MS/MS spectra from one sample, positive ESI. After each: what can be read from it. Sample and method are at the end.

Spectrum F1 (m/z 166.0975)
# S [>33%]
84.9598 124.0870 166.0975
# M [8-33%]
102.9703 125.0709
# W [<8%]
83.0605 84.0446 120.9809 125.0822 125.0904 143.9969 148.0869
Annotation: Best ion formula, uncertain: C8H12N3O+. Retention time: 3.0 min.
Chance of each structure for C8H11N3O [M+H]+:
- N-(4,6-dimethylpyrimidin-2-yl)acetamide, CC(=O)Nc1nc(C)cc(C)n1 (0.04)
- 1-(4,6-dimethyl-1,3,5-triazin-2-yl)propan-2-one, CC(=O)Cc1nc(C)nc(C)n1 (0.03)
- N-(2,6-dimethylpyrimidin-4-yl)acetamide, CC(=O)Nc1cc(C)nc(C)n1 (in silico) (0.03)
- something else (0.90)
Peaks:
- 83.0605 = C4H7N2+ loss of C4H5NO
- 124.0870 = C6H10N3+ loss of C2H2O
- 125.0709 = C6H9N2O+ loss of C2H3N
- 148.0869 = C8H10N3+ loss of H2O
- 166.0975 = C8H12N3O+ (precursor)

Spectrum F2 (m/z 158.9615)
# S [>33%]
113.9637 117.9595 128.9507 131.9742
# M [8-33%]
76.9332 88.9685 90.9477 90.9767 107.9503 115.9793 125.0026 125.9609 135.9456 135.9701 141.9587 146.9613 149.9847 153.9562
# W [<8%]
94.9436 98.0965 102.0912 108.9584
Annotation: Likely inorganic or metal-containing ion. Retention time: 3.1 min.

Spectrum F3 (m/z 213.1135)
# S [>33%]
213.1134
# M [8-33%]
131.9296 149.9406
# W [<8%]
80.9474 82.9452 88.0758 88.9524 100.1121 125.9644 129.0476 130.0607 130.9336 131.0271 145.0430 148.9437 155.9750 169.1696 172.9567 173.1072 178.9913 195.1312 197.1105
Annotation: Likely inorganic or metal-containing ion. This scan alone may not settle the call. Retention time: 3.0 min.

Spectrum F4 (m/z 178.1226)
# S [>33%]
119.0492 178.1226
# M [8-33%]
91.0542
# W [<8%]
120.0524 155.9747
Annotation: The ion is C11H16NO+. This scan alone may not settle the call. Retention time: 3.0 min.
Peaks:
- 91.0542 = C7H7+ loss of C4H9NO
- 119.0492 = C8H7O+ loss of C3H9N
- 178.1226 = C11H16NO+ (precursor)

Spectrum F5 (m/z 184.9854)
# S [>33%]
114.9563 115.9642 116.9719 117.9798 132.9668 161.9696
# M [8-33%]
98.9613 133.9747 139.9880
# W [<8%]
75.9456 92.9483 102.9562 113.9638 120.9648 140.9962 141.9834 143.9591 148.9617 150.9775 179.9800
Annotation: Likely inorganic or metal-containing ion. Retention time: 2.9 min.

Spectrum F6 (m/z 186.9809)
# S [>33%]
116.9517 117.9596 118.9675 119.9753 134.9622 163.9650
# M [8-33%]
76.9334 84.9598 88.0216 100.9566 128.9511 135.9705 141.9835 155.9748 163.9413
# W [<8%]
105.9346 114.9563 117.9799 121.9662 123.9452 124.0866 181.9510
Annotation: Likely inorganic or metal-containing ion. Retention time: 3.0 min.

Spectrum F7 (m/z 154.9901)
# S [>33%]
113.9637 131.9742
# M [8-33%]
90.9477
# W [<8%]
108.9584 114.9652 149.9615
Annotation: Likely inorganic or metal-containing ion. Retention time: 3.1 min.

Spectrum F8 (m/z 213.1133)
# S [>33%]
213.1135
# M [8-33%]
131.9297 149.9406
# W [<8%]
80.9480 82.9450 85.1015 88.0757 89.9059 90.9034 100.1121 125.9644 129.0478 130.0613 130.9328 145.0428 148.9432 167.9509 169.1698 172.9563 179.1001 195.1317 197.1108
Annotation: Likely inorganic or metal-containing ion. This scan alone may not settle the call. Retention time: 2.9 min.

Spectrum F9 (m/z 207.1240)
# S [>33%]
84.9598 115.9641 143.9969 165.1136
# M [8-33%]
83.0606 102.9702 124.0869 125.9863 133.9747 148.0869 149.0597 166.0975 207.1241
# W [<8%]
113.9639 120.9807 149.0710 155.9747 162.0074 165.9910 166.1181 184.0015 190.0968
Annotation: The ion is C10H15N4O+. This scan alone may not settle the call. Some main peaks are unassigned, so the spectrum may be mixed. Retention time: 3.1 min.

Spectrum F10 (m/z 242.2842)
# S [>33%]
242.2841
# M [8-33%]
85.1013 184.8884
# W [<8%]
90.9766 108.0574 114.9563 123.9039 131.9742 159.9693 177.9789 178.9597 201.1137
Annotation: The ion is C16H36N+. Retention time: 3.0 min.

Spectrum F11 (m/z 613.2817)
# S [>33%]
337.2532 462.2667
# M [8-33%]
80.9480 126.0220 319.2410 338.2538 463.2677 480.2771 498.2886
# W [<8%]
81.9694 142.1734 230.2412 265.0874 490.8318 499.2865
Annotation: Tentatively 3-Sulfocholyltaurine, CC(CCC(=O)NCCS(=O)(=O)O)C1CCC2C3C(O)CC4CC(OS(=O)(=O)O)CCC4(C)C3CC(O)C12C or a related isomer (C26H45NO10S2, [M+NH4]+). Class: Steroids and steroid derivatives. Retention time: 3.0 min.
Chance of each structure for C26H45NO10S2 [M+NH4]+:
- 3-Sulfocholyltaurine, CC(CCC(=O)NCCS(=O)(=O)O)C1CCC2C3C(O)CC4CC(OS(=O)(=O)O)CCC4(C)C3CC(O)C12C (0.14)
- CC(CCC(=O)NCCS(=O)(=O)O)C1CCC2C3C(OS(=O)(=O)O)CC4CC(O)CCC4(C)C3CC(O)C12C (0.14)
- CC(CCC(=O)NCCS(=O)(=O)O)C1CCC2C3C(O)CC4CC(O)CCC4(C)C3CC(OS(=O)(=O)O)C12C (in silico) (0.03)
- something else (0.69)
Peaks:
- 126.0220 = C2H8NO3S+
- 265.0874 = C17H13O3+

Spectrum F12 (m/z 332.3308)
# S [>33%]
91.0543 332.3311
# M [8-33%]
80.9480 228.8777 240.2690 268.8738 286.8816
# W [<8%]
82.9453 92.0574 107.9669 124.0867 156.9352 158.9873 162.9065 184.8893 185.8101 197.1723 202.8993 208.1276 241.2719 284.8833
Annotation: Benzyl-dimethyl-tetradecylammonium, CCCCCCCCCCCCCC[N+](C)(C)Cc1ccccc1 or a close isomer (C23H42N, [M]+). Retention time: 3.0 min.

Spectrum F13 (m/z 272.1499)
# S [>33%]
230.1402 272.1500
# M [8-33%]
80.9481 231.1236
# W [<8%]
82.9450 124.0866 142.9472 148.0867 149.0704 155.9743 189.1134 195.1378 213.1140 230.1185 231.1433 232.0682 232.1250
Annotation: Best ion formula, uncertain: C14H18N5O+. Another ion of the same compound would help confirm this. Retention time: 2.9 min.
Peaks:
- 124.0866 = C6H10N3+ loss of C8H8N2O
- 148.0867 = C8H10N3+ loss of C6H8N2O
- 149.0704 = C8H9N2O+ loss of C6H9N3
- 213.1140 = C12H13N4+ loss of C2H5NO
- 230.1402 = C12H16N5+ loss of C2H2O
- 231.1236 = C12H15N4O+ loss of C2H3N
- 272.1500 = C14H18N5O+ (precursor)

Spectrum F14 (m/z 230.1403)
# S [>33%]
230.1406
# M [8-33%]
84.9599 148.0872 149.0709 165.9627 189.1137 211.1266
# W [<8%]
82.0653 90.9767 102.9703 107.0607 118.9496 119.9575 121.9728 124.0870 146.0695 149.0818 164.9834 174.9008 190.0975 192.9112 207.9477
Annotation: The ion is C12H16N5+. Retention time: 3.1 min.

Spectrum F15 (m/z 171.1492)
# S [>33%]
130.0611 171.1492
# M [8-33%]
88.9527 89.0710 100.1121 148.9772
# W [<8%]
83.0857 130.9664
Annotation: Ion C9H19N2O+, likely [M+H]+ of C9H18N2O; structure open. Some main peaks are unassigned, so the spectrum may be mixed. Retention time: 3.1 min.

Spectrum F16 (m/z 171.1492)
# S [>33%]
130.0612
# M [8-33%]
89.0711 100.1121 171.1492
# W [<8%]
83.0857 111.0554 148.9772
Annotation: Ion C9H19N2O+, likely [M+H]+ of C9H18N2O; structure open. Some main peaks are unassigned, so the spectrum may be mixed. Retention time: 3.0 min.

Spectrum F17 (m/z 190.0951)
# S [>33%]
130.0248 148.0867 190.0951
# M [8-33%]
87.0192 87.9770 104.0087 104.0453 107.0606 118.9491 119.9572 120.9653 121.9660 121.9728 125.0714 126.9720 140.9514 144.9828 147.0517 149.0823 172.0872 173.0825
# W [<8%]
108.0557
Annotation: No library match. Formula: undetermined. Retention time: 3.0 min.

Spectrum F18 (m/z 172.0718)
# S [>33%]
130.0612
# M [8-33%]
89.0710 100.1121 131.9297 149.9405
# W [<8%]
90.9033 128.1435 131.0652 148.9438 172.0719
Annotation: Ion C6H10N3O3+, likely [M+H]+ of C6H9N3O3; structure open. Retention time: 2.9 min.
Peaks:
- 89.0710 = C3H9N2O+ loss of C3HNO2
- 130.0612 = C4H8N3O2+ loss of C2H2O
- 172.0719 = C6H10N3O3+ (precursor)

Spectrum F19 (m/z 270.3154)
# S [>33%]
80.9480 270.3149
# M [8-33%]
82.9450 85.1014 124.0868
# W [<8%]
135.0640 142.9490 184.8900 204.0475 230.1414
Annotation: Best ion formula, uncertain: C18H40N+. Retention time: 3.0 min.

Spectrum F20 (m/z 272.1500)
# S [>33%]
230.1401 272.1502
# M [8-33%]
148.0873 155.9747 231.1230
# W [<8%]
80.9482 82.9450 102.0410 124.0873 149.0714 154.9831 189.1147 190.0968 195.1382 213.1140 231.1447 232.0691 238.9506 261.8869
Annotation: Best ion formula, uncertain: C14H18N5O+. Another ion of the same compound would help confirm this. Retention time: 3.0 min.
Peaks:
- 124.0873 = C6H10N3+ loss of C8H8N2O
- 148.0873 = C8H10N3+ loss of C6H8N2O
- 149.0714 = C8H9N2O+ loss of C6H9N3
- 190.0968 = C10H12N3O+ loss of C4H6N2
- 213.1140 = C12H13N4+ loss of C2H5NO
- 230.1401 = C12H16N5+ loss of C2H2O
- 231.1230 = C12H15N4O+ loss of C2H3N
- 272.1502 = C14H18N5O+ (precursor)

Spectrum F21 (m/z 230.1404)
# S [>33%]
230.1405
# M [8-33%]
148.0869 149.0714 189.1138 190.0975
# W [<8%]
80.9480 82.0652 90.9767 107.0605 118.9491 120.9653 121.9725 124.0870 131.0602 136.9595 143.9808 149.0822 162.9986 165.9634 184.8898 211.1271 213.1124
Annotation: Best ion formula, uncertain: C12H16N5+. Retention time: 3.0 min.

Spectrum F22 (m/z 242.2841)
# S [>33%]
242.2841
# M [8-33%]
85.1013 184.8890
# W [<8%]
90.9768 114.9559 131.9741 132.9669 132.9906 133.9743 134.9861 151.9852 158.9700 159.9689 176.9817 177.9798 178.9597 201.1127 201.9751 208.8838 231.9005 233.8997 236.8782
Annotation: The ion is C16H36N+. Retention time: 2.9 min.

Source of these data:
Mass spectrometer: Q Exactive
Study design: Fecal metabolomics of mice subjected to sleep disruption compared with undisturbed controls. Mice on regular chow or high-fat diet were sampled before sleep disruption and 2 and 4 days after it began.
Run type: blank
Title: ONR MouseStudy
